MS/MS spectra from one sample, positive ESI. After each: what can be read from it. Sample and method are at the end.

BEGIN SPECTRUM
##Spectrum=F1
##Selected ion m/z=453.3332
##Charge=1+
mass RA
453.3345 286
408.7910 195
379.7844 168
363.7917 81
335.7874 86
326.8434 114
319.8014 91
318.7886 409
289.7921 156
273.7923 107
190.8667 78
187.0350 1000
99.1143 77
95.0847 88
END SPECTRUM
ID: Fragments with one fitting formula: 95.0847 C7H11+.

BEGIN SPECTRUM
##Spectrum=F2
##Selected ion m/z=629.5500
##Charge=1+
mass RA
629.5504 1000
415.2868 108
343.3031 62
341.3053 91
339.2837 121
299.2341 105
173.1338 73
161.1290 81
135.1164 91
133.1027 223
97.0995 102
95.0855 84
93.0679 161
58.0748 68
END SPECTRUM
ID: Ion formula probably C41H73O4+.

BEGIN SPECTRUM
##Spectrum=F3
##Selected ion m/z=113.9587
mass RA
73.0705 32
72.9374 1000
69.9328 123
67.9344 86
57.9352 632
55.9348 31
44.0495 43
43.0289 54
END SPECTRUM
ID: Reads as inorganic or metal-containing ion.

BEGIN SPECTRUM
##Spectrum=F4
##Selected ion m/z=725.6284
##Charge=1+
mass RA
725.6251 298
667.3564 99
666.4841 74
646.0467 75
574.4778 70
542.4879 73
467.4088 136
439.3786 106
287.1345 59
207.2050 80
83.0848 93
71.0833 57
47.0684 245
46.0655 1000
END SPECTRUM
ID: Fragments with one fitting formula: 83.0848 C6H11+, 46.0655 C2H8N+.

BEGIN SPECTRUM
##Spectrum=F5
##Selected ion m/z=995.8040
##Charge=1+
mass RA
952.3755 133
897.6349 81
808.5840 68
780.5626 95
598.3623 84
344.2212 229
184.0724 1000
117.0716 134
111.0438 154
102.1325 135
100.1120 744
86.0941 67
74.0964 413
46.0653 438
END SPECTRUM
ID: Fragments with one fitting formula: 100.1120 C6H14N+, 74.0964 C4H12N+, 46.0653 C2H8N+.

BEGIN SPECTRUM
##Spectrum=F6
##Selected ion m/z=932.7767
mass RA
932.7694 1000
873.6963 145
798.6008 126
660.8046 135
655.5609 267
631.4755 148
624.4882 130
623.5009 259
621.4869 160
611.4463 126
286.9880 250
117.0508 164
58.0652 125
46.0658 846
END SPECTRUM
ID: Fragments with one fitting formula: 58.0652 C3H8N+, 46.0658 C2H8N+.

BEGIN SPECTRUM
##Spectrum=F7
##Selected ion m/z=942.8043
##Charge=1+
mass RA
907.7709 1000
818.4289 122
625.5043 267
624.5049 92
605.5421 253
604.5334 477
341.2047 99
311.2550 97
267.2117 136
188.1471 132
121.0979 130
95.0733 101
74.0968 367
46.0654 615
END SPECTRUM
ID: Losses from the precursor: H2O + NH3 to 907.7709. Fragments with one fitting formula: 74.0968 C4H12N+, 46.0654 C2H8N+.

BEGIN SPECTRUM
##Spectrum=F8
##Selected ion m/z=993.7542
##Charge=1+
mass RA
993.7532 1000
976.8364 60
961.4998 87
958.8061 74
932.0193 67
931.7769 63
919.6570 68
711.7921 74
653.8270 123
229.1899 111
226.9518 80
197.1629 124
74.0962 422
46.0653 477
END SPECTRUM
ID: Fragments with one fitting formula: 74.0962 C4H12N+, 46.0653 C2H8N+.

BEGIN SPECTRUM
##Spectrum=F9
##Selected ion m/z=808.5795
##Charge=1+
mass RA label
808.5800 1000 precursor
791.6516 67
750.5026 54 C42H73NO8P+ loss of C4H10
749.5121 71 C43H74O8P+ loss of C3H9N
723.4857 78 C40H70NO8P+•
625.5096 82
603.5317 142 C39H71O4+
549.4861 112 C35H65O4+
521.4563 104 C33H61O4+
262.2576 75
206.0191 254
184.0728 251 C5H15NO4P+
146.9798 160
86.0962 69 C5H12N+
END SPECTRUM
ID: Likely the lipid PC 38:5 (C46H82NO8P, [M+H]+).

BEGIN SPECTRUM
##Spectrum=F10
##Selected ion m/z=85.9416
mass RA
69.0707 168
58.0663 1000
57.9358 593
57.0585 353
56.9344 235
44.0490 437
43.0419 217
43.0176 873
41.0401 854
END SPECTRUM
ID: Not annotated.

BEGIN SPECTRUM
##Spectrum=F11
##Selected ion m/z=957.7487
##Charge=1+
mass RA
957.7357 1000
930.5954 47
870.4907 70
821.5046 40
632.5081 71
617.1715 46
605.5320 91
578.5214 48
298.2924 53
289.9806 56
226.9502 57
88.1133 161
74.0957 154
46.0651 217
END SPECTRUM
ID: Fragments with one fitting formula: 74.0957 C4H12N+, 46.0651 C2H8N+.

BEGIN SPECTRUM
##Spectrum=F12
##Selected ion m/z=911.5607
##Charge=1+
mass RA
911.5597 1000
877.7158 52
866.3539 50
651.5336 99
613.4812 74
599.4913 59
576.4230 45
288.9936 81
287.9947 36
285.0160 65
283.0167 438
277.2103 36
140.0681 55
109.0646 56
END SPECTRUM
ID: Ion formula probably C47H85NaO13P+.

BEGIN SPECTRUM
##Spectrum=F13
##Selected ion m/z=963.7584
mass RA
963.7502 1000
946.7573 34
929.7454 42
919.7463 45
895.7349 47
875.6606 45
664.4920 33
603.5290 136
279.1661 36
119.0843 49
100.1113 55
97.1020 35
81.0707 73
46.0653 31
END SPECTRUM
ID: Fragments with one fitting formula: 100.1113 C6H14N+, 46.0653 C2H8N+.

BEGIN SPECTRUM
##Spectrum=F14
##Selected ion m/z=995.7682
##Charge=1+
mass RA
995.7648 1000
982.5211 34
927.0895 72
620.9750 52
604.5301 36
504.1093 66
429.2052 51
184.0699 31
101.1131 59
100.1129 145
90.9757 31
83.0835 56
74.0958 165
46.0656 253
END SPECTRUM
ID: Fragments with one fitting formula: 74.0958 C4H12N+, 46.0656 C2H8N+.

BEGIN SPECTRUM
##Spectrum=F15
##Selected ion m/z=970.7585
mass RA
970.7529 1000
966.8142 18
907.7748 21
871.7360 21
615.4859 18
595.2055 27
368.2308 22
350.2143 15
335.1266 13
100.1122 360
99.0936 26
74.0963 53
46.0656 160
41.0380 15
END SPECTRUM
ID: Fragments with one fitting formula: 100.1122 C6H14N+, 74.0963 C4H12N+, 46.0656 C2H8N+.

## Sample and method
Source: Homo sapiens
MS platform: 6545 Q-TOF LC/MS
Study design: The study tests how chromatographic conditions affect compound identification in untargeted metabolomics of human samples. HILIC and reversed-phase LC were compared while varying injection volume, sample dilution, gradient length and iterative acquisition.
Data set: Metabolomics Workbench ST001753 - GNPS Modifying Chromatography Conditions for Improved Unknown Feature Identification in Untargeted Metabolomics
